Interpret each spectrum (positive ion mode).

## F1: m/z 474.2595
(86.0896,12) / (96.0849,10) / (109.0941,12) / (120.9630,30) / (121.1016,11) C9H13+ / (125.0952,11) C8H13O+ / (136.9277,10) / (138.1330,14) / (145.9893,11) / (159.0649,12) C7H11O4+ / (164.0179,12) / (167.1429,15) C11H19O+ / (174.9843,12) / (176.9910,38) C3H7NaO5P+ / (195.0010,23) C3H9NaO6P+ / (195.0364,11) / (219.2082,11) / (228.9763,11) / (233.1881,13) / (237.2233,10) / (311.2555,88) / (312.2625,34) / (314.2648,11) / (317.0656,10) / (333.2504,11) / (351.2468,11) C19H36NaO4+ (loss of C2H6NO3P) / (352.2514,15) / (359.1393,11) / (387.1473,10) / (413.2145,22) / (414.2025,18) C18H34NNaO6P+ (loss of C3H8O) / (424.1772,12) / (431.2167,100) C19H37NaO7P+ (loss of C2H5N) / (432.2246,29) / (433.2115,23) / (474.2539,12) C21H42NNaO7P+ (precursor)
Call: Likely the lipid LPE 16:1 (C21H42NO7P, [M+Na]+). Elutes at 376 s.

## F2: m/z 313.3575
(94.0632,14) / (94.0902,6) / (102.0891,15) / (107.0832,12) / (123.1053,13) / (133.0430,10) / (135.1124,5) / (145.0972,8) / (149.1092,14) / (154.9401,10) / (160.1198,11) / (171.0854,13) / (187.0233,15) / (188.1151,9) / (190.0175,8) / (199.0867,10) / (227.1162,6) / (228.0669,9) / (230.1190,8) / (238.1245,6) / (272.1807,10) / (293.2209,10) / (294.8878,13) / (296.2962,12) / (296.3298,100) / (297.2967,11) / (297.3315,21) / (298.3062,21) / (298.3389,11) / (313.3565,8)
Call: Ion formula C20H45N2+; adduct and structure open. Much of the strong signal is not assigned to this ion. Elutes at 401 s.

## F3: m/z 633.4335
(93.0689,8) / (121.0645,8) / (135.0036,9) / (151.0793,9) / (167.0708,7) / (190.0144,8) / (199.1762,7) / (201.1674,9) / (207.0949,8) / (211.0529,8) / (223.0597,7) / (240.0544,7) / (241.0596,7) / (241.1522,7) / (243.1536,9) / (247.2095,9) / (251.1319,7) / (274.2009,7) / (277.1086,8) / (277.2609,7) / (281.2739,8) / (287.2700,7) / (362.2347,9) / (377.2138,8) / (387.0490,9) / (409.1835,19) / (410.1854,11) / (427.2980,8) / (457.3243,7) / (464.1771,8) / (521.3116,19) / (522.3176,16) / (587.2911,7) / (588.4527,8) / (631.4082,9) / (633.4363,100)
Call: Tentative composition C35H62NaO8+. Elutes at 647 s.

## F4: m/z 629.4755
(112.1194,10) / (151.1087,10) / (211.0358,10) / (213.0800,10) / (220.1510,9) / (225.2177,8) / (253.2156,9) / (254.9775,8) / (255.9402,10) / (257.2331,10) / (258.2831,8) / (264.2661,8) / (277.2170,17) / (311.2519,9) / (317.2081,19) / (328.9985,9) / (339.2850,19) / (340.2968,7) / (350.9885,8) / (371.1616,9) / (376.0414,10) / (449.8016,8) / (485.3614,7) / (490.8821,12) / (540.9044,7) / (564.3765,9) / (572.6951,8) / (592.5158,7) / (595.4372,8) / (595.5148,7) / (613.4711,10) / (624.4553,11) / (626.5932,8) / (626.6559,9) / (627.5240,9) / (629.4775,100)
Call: Tentative composition C37H66NaO6+. The call may need more than this one scan. Elutes at 682 s.

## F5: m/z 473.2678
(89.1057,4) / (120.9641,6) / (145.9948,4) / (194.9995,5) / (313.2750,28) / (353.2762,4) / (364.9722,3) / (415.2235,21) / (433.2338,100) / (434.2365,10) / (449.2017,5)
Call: Candidate ion formulas, none certain: C23H41N2O6S+ (69% of fragment height). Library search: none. Elutes at 401 s.

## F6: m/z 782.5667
(124.9962,8) / (146.9782,12) / (184.0713,100) C5H15NO4P+ / (184.1148,6) / (208.0002,6) C5H7NO6P+ / (248.9037,8) / (313.3740,9) / (314.3672,6) / (318.9765,8) / (321.2101,6) / (322.9261,10) / (339.3406,6) / (342.3022,6) / (355.1460,7) / (390.8643,8) / (413.0576,6) / (432.3225,8) C23H47NO4P+ / (482.1350,8) / (494.0321,10) / (524.2634,6) / (541.2931,7) C28H46O8P+ / (542.3204,9) C28H49NO7P+ / (555.2710,7) / (558.1086,7) / (558.8180,6) / (599.5630,7) / (600.4994,11) C38H66NO4+ (loss of C6H15O4P) / (629.1788,6) / (645.5645,6) / (646.2566,8) / (662.4523,6) / (687.2806,6) / (691.3516,7) / (723.4902,8) C41H72O8P+ (loss of C3H9N) / (724.4850,7) C40H71NO8P+ (loss of C4H10) / (782.5670,22) C44H81NO8P+ (precursor)
Call: Ion C44H81NO8P+, likely [M+H]+ of C44H80NO8P; structure open. Class: Glycerophospholipids. Elutes at 418 s.

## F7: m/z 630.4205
(86.0933,13) / (128.1429,14) / (136.0660,12) / (177.0889,22) C11H13O2+ / (196.0939,21) / (205.0845,33) C12H13O3+ / (206.0863,14) / (211.0935,17) / (213.1122,13) C11H17O4+ / (216.1228,12) C10H18NO4+ / (223.0932,18) / (225.0843,12) / (233.0816,47) C13H13O4+ / (251.0908,100) C13H15O5+ / (252.0901,27) / (253.1103,15) / (269.1047,33) / (279.1612,13) / (284.1446,16) C21H18N+ / (307.3573,12) / (308.1567,12) / (309.3015,12) / (310.1237,12) / (323.1725,12) / (325.1689,75) / (326.1710,20) / (331.1583,15) C12H27O10+ / (354.2263,22) C19H32NO5+ / (413.2787,17) / (415.2785,17) / (441.2755,13) / (456.2839,16) / (568.4200,13) C32H58NO7+ (loss of CH2O3) / (569.3880,21) / (570.3989,12) C31H56NO8+ (loss of C2H4O2) / (575.3497,14)
Call: Tentative composition C33H60NO10+. A better scan would help confirm this. Elutes at 557 s.

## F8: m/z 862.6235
(86.0914,4) / (101.0688,5) / (115.0707,5) / (131.0336,4) C5H7O4+ / (189.1112,4) C9H17O4+ / (197.0748,5) / (239.2359,9) C16H31O+ / (256.2740,4) / (261.2272,5) / (264.0106,5) / (264.2680,65) C18H34N+ / (265.2712,15) / (265.3333,5) / (266.2732,8) / (282.2750,13) / (282.3084,4) / (283.2804,6) / (353.0656,4) / (438.2985,4) C28H40NO3+ / (490.5005,8) C33H64NO+ / (502.4971,18) C34H64NO+ / (503.5103,8) / (504.5061,8) / (519.3813,5) / (520.5093,100) C34H66NO2+ / (520.5828,10) C36H74N+ / (521.5103,41) / (521.5710,6) / (522.5175,8) / (538.5101,11) / (578.2644,4) / (655.4807,4) C37H67O9+ / (844.6133,19) C46H86NO12+ (loss of H2O) / (845.6339,16) / (846.6014,5) / (860.6171,5)
Call: Tentatively the lipid Hex2Cer 34:1;O2 (C46H87NO13, [M+H]+). Elutes at 626 s.

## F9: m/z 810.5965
(56.9159,8) / (86.0897,7) / (133.0842,7) / (133.1141,10) / (134.9945,6) / (135.9988,7) / (146.9796,17) / (166.0653,7) C12H8N+ / (168.8177,9) / (184.0729,100) C5H15NO4P+ / (185.0774,13) / (186.0784,13) / (206.9064,6) / (267.2737,8) / (308.2607,10) / (316.8286,7) / (361.1918,6) / (391.2339,8) / (392.1742,7) / (431.1619,6) / (448.8791,7) / (478.2667,8) / (487.2730,8) / (496.1995,7) / (563.2063,6) / (625.5114,8) / (626.5126,11) / (627.5295,8) / (628.5338,7) / (652.2741,7) / (691.6339,7) / (747.4534,8) / (749.5068,8) / (750.4946,9) / (752.5599,8) C43H79NO7P+ (loss of C3H6O) / (808.5863,14)
Call: Likely the lipid PC 38:4 (C46H84NO8P, [M+H]+). Elutes at 436 s.

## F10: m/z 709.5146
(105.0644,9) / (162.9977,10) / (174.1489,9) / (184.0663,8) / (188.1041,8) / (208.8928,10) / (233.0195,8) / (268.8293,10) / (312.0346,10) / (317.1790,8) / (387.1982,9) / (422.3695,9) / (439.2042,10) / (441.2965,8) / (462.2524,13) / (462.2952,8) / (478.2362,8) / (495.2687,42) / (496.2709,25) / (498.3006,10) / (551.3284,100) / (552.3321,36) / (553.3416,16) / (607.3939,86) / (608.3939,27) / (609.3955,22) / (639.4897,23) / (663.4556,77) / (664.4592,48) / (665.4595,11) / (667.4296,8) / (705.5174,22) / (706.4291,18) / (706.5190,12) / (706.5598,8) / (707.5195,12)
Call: Precursor loses C2H7N to 664.4592. Fragments with one fitting formula: 105.0644 C3H9N2O2+. No formula scored well. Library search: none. Elutes at 775 s.

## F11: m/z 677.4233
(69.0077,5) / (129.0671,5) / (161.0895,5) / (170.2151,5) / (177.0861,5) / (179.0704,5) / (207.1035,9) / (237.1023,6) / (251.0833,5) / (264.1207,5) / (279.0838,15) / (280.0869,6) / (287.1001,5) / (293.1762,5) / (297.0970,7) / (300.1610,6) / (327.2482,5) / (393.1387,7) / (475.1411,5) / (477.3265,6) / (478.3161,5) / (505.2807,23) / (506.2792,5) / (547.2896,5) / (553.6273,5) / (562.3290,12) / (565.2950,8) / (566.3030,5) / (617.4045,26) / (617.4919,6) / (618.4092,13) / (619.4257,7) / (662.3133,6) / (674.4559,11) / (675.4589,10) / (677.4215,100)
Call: Precursor loses C2H4O2 to 617.4045. Fragments with one fitting formula: 69.0077 C2HN2O+. No formula scored well. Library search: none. Elutes at 578 s.

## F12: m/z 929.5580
(204.0869,3) / (293.2183,3) / (313.2703,7) C19H37O3+ / (415.2222,7) / (432.4673,4) / (433.2350,18) / (434.2432,5) / (436.2804,8) / (454.2936,6) / (455.2916,5) / (476.2743,100) / (477.2784,37) / (478.2823,9) / (479.2953,4) / (498.2511,4) / (902.4875,4)
Call: Tentative composition C42H88N2NaO14P2+. Elutes at 401 s.

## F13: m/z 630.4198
(101.0663,15) / (106.0487,13) / (121.1017,12) C9H13+ / (129.1461,11) / (131.0837,12) C10H11+ / (132.0906,11) / (135.1121,11) / (154.0799,11) / (159.0811,14) C11H11O+ / (165.0532,12) C9H9O3+ / (187.0734,18) C12H11O2+ / (193.0904,11) / (205.0866,35) C12H13O3+ / (211.0960,56) C11H15O4+ / (212.0945,12) / (215.2525,12) / (223.0970,12) C12H15O4+ / (233.0817,42) C13H13O4+ / (234.1521,22) / (251.0911,100) C13H15O5+ / (252.0958,17) / (253.1047,15) C13H17O5+ / (269.1005,72) C13H17O6+ / (270.1097,16) C16H16NO3+ / (271.1186,15) C13H19O6+ / (284.1491,29) C14H22NO5+ / (303.1583,11) C18H23O4+ / (308.1472,37) C16H22NO5+ / (311.1148,23) / (325.1631,26) C17H25O6+ / (354.2731,11) / (381.2283,18) C21H33O6+ / (396.2764,47) C22H38NO5+ / (397.2794,19) / (456.3010,21) / (568.4275,21)
Call: Tentative composition C33H60NO10+. A better scan would help confirm this. Elutes at 559 s.

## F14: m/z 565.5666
(84.0525,11) / (109.1004,13) C8H13+ / (123.1119,10) / (151.0110,8) / (151.1112,8) C10H15O+ / (157.0979,9) C7H13N2O2+ / (167.1403,9) / (205.1031,9) / (214.7601,7) / (263.1621,8) / (275.8232,10) / (279.2741,9) / (281.3044,16) / (281.3343,10) / (282.2777,77) C18H36NO+ / (283.2868,19) / (284.2158,9) / (299.3071,30) C18H39N2O+ / (300.3145,11) / (304.1212,9) / (309.2924,9) / (309.3301,9) / (310.3115,100) C20H40NO+ / (311.3183,20) / (312.3135,8) / (327.3375,21) C20H43N2O+ / (328.3468,9) / (335.9652,8) / (339.2489,8) / (370.3005,9) / (376.6740,9) / (393.2613,8) / (421.2222,9) / (499.3750,9) / (519.4158,8) / (563.3429,9)
Call: Tentative composition C36H73N2O2+. Elutes at 634 s.
Candidates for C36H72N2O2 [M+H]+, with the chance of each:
N-[2-(hexadecanoylamino)ethyl]octadecanamide, CCCCCCCCCCCCCCCCCC(=O)NCCNC(=O)CCCCCCCCCCCCCCC: 0.20
N-[4-(hexadecanoylamino)butyl]hexadecanamide, CCCCCCCCCCCCCCCC(=O)NCCCCNC(=O)CCCCCCCCCCCCCCC: 0.14
not listed: 0.66

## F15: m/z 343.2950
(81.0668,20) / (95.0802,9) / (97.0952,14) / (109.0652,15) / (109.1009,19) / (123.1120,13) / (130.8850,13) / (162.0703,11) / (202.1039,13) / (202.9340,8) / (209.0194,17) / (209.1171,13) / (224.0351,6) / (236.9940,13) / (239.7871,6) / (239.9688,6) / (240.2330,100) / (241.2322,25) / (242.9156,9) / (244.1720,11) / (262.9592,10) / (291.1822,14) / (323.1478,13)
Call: Ion formula C19H39N2O3+; adduct and structure open. Much of the strong signal is not assigned to this ion. Elutes at 325 s.

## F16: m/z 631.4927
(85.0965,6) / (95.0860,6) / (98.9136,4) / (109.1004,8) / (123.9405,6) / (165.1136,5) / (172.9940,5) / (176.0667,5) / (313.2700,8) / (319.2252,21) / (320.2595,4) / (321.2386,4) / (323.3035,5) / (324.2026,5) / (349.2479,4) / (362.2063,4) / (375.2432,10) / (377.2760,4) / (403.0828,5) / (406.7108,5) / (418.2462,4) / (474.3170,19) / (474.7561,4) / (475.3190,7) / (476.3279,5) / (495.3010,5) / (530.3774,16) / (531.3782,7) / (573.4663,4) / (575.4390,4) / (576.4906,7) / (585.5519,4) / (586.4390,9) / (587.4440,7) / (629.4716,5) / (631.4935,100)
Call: Tentative composition C39H67O6+. A better scan would help confirm this. Elutes at 707 s.

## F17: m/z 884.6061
(123.1139,9) / (124.0842,9) / (143.1210,9) / (146.9780,9) / (206.1319,9) / (233.1744,10) C12H25O4+ / (243.2249,9) / (256.7803,9) / (262.0922,8) C10H16NO7+ / (281.9879,9) / (305.9777,22) / (307.9782,13) / (313.2785,8) / (349.1285,9) C18H21O7+ / (379.1506,12) / (381.1972,10) / (385.1858,17) C19H29O8+ / (387.2664,10) / (405.1682,9) / (413.2186,9) / (444.8149,9) / (451.1978,9) / (507.2010,10) / (519.3744,9) / (520.3759,8) / (578.5322,11) / (603.5245,10) / (604.5450,8) C35H74NO6+ / (614.5049,9) C37H69NNaO4+ / (620.8287,9) / (705.5562,10) C41H78NaO7+ (loss of C5H9NO6) / (827.6019,10) / (879.6824,10) / (882.4498,9) / (882.4947,9) / (884.6050,100) C46H87NNaO13+ (precursor)
Call: Tentative composition C46H87NNaO13+. Class: Sphingolipids. Another ion of the same compound would help confirm this. Elutes at 626 s.

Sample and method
Organism listed for the study: Homo sapiens
Mass spectrometer: maXis
Study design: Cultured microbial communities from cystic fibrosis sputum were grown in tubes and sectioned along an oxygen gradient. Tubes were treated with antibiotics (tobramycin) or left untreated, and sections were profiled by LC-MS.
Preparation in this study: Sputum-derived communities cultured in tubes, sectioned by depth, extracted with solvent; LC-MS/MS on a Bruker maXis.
Treatment: untreated
Material: sputum culture section
Study: 3D WinCF Tubes
Keywords: cystic fibrosis
Repository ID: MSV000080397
